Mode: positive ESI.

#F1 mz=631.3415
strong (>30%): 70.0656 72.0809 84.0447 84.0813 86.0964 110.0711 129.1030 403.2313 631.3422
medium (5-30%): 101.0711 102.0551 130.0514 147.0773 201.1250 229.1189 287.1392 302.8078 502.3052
Ion C26H47N8O10+, likely [M+H]+ of C26H46N8O10; structure open. This scan alone may not settle the call. Confidence 0.92. The spectrum may be mixed. Retention time: 341 s. Collision energy 32.
Candidates for C26H46N8O10 [M+H]+, with the chance of each: CC(C)C(NC(=O)C(N)CCC(=O)O)C(=O)NC(C(=O)NC(CCCNC(=N)N)C(=O)NC(CCC(=O)O)C(=O)O)C(C)C (in silico): 10%; other: 90%

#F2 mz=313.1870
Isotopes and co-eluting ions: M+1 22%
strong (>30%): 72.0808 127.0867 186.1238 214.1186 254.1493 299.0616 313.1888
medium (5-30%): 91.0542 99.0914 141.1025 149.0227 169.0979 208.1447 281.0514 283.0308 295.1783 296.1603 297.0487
Neutral losses: NH3 to 296.1603. By mass alone: 127.0867 C6H11N2O+, 91.0542 C7H7+, 72.0808 C4H10N+. Often a marker: 91.0542 (benzyl or tropylium); isomers are possible. Retention time: 344 s. Collision energy 32.

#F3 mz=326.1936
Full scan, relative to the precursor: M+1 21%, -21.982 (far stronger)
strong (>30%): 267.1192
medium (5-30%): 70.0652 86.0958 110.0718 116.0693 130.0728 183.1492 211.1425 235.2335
Composition C15H29NNaO5+; not identified further. This ion alone may not settle the call. Retention time: 345 s. Collision energy 32.

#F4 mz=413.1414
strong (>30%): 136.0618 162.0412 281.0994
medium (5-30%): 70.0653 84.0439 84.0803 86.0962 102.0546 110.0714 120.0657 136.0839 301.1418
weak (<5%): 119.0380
Assigned ions: 281.0994 C10H13N6O4+, 162.0412 C6H4N5O+, 136.0618 C5H6N5+, 120.0657 C4H10NO3+. Likely N6-Threonylcarbamoyladenosine, CC(O)C(NC(=O)Nc1ncnc2c1ncn2C1OC(CO)C(O)C1O)C(=O)O (C15H20N6O8, [M+H]+). Class: Purine nucleosides. Confidence 0.74. Retention time: 346 s. Collision energy 32.
Candidates for C15H20N6O8 [M+H]+, with the chance of each: N6-Threonylcarbamoyladenosine, CC(O)C(NC(=O)Nc1ncnc2c1ncn2C1OC(CO)C(O)C1O)C(=O)O: 74%; other: 26%

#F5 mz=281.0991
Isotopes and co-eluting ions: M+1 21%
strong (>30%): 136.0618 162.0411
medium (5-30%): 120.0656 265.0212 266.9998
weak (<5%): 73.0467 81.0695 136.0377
Main product ions: 162.0411 C6H4N5O+, 136.0618 C5H6N5+, 120.0656 C4H10NO3+, 81.0695 C6H9+. Tentatively 3-hydroxy-2-(7H-purin-6-ylcarbamoylamino)butanoic acid, CC(O)C(NC(=O)Nc1ncnc2nc[nH]c12)C(=O)O (C10H12N6O4, [M+H]+). Confidence 0.65. Retention time: 346 s. Collision energy 32.
Candidates for C10H12N6O4 [M+H]+, with the chance of each: 3-hydroxy-2-(7H-purin-6-ylcarbamoylamino)butanoic acid, CC(O)C(NC(=O)Nc1ncnc2nc[nH]c12)C(=O)O: 65%; other: 35%

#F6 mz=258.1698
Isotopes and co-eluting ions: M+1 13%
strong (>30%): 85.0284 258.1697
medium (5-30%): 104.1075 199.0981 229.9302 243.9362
Fragment formulas: 104.1075 C5H14NO+, 85.0284 C4H5O2+. Ion formula probably C13H24NO4+. Confidence 0.68. Retention time: 347 s. Collision energy 32.

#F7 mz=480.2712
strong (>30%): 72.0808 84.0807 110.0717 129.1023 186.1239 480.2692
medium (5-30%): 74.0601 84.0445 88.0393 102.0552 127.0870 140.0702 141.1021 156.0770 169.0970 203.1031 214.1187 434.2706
By mass alone: 129.1023 C6H13N2O+, 110.0717 C5H8N3+, 72.0808 C4H10N+. Often a marker: 110.0717 (histidine immonium); isomers are possible. The spectrum may be mixed. Retention time: 347 s. Collision energy 32.

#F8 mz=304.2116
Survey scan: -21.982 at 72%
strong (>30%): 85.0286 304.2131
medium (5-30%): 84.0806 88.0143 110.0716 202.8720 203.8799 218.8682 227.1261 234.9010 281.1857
Composition C15H30NO5+; not identified further. This scan alone may not settle the call. Retention time: 348 s. Collision energy 32.

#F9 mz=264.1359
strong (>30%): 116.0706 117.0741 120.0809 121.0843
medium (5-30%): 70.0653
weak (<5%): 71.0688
By mass alone: 120.0809 C8H10N+, 116.0706 C5H10NO2+, 70.0653 C4H8N+. Often a marker: 120.0809 (phenylalanine immonium); isomers are possible. The spectrum may be mixed. Retention time: 349 s. Collision energy 32.

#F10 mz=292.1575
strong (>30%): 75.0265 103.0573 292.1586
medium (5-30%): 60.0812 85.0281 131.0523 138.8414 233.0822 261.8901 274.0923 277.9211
Main product ions: 131.0523 C6H11OS+, 103.0573 C5H11S+, 85.0281 C4H5O2+, 75.0265 C3H7S+. Ion formula probably C13H26NO4S+. Confidence 0.76. Retention time: 350 s. Collision energy 32.

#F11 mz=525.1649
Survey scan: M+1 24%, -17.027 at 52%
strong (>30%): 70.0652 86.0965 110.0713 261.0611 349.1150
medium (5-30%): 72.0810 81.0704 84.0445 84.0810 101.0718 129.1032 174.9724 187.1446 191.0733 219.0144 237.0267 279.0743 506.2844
By mass alone: 110.0713 C5H8N3+, 86.0965 C5H12N+, 70.0652 C4H8N+. Often a marker: 110.0713 (histidine immonium), 86.0965 (leucine or isoleucine immonium), 70.0652 (proline immonium); isomers are possible. Retention time: 351 s. Collision energy 32.

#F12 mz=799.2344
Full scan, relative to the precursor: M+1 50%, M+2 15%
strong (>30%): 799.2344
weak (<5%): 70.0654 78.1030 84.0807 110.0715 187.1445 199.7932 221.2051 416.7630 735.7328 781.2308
By mass alone: 110.0715 C5H8N3+, 84.0807 C5H10N+, 70.0654 C4H8N+. Often a marker: 110.0715 (histidine immonium), 84.0807 (lysine or pipecolate immonium), 70.0654 (proline immonium); isomers are possible. Retention time: 351 s. Collision energy 32.

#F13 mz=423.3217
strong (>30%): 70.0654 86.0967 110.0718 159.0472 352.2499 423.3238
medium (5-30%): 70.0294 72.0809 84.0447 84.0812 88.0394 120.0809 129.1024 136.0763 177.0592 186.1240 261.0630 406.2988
Composition C24H43N2O4+; not identified further. This scan alone may not settle the call. Confidence 0.96. The spectrum may be mixed. Retention time: 353 s. Collision energy 32.

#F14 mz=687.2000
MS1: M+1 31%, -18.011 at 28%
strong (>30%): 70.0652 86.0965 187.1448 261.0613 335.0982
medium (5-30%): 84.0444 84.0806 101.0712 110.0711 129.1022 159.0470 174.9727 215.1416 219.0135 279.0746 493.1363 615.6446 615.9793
By mass alone: 110.0711 C5H8N3+, 86.0965 C5H12N+, 70.0652 C4H8N+. Often a marker: 110.0711 (histidine immonium), 86.0965 (leucine or isoleucine immonium), 70.0652 (proline immonium); isomers are possible. Retention time: 354 s. Collision energy 32.

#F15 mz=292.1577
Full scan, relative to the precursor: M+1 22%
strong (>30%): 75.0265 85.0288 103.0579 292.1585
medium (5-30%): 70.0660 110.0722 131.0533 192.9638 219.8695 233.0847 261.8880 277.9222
Main product ions: 233.0847 C10H17O4S+, 103.0579 C5H11S+, 85.0288 C4H5O2+, 75.0265 C3H7S+. Ion formula probably C13H26NO4S+. Confidence 0.76. Retention time: 354 s. Collision energy 32.

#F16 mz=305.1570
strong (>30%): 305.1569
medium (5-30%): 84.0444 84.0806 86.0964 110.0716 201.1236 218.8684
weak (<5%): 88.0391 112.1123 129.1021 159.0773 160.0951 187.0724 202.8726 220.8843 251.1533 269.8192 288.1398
By mass alone: 86.0964 C5H12N+, 84.0806 C5H10N+, 84.0444 C4H6NO+. Often a marker: 86.0964 (leucine or isoleucine immonium), 84.0806 (lysine or pipecolate immonium), 84.0444 (glutamate or glutamine fragment); isomers are possible. The spectrum may be mixed. Retention time: 356 s. Collision energy 32.

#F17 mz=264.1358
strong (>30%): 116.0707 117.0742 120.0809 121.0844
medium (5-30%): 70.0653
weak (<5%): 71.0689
By mass alone: 120.0809 C8H10N+, 116.0707 C5H10NO2+, 70.0653 C4H8N+. Often a marker: 120.0809 (phenylalanine immonium); isomers are possible. The spectrum may be mixed. Retention time: 356 s. Collision energy 32.

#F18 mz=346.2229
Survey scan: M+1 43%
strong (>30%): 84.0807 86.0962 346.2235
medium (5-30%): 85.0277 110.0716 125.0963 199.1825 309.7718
Ion C17H32NO6+, likely [M+H]+ of C17H31NO6; structure open. Class: Fatty Acyls. This scan alone may not settle the call. Confidence 0.75. Retention time: 358 s. Collision energy 32.

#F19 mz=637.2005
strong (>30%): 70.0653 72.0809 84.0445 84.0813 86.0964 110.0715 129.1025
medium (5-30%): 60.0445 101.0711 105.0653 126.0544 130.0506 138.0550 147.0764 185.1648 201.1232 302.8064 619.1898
Candidate ion formulas, none certain: C27H33N4O14+ (score 0.10, explains 86%). By mass alone: 110.0715 C5H8N3+, 86.0964 C5H12N+, 84.0445 C4H6NO+. Often a marker: 110.0715 (histidine immonium), 86.0964 (leucine or isoleucine immonium), 84.0445 (glutamate or glutamine fragment); isomers are possible. The spectrum may be mixed. Retention time: 360 s. Collision energy 32.

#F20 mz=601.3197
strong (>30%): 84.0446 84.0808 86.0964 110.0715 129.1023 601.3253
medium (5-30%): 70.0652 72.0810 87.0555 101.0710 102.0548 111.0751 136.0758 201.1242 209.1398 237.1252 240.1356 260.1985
Composition C26H45N6O10+; not identified further. Class: Polypeptides. This scan alone may not settle the call. Confidence 0.96. The spectrum may be mixed. Retention time: 360 s. Collision energy 32.

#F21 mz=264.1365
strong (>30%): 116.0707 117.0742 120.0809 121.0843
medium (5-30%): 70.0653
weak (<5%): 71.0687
By mass alone: 120.0809 C8H10N+, 116.0707 C5H10NO2+, 70.0653 C4H8N+. Often a marker: 120.0809 (phenylalanine immonium); isomers are possible. The spectrum may be mixed. Retention time: 361 s. Collision energy 32.

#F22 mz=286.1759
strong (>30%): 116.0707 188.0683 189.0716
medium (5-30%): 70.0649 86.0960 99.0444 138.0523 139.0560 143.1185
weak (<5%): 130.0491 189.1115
Assigned ions: 143.1185 C7H15N2O+, 116.0707 C5H10NO2+. Ion C13H24N3O4+, likely [M+H]+ of C13H23N3O4; structure open. The spectrum may be mixed. Retention time: 361 s. Collision energy 32.

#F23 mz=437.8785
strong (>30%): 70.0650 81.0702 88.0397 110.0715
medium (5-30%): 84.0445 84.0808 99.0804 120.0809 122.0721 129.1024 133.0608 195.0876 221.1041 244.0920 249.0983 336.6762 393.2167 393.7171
By mass alone: 110.0715 C5H8N3+, 81.0702 C6H9+, 70.0650 C4H8N+. Often a marker: 110.0715 (histidine immonium), 70.0650 (proline immonium); isomers are possible. The spectrum may be mixed. Retention time: 362 s. Collision energy 32.

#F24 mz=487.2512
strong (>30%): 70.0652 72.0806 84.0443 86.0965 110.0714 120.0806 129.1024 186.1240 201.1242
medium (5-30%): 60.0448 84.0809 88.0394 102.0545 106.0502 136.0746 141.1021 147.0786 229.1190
By mass alone: 120.0806 C8H10N+, 110.0714 C5H8N3+, 72.0806 C4H10N+. Often a marker: 120.0806 (phenylalanine immonium), 110.0714 (histidine immonium); isomers are possible. The spectrum may be mixed. Retention time: 365 s. Collision energy 32.

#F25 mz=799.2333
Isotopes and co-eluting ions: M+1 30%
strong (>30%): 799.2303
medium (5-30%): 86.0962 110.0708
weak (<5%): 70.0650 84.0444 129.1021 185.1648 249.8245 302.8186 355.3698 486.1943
By mass alone: 129.1021 C6H13N2O+, 110.0708 C5H8N3+, 86.0962 C5H12N+. Often a marker: 110.0708 (histidine immonium), 86.0962 (leucine or isoleucine immonium); isomers are possible. Retention time: 367 s. Collision energy 32.

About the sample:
Sample origin: Homo sapiens
MS platform: Thermo Q Exactive HF-X Orbitrap
Clinical group: normal semen quality
Material: seminal plasma
Birth outcome: Not-live birth
Run details: chromatography: Reversed phase; Acquity UPLC HSS T3 C18 (100 x 2.1mm, 1.8um); seminal quality: NSQ
Title: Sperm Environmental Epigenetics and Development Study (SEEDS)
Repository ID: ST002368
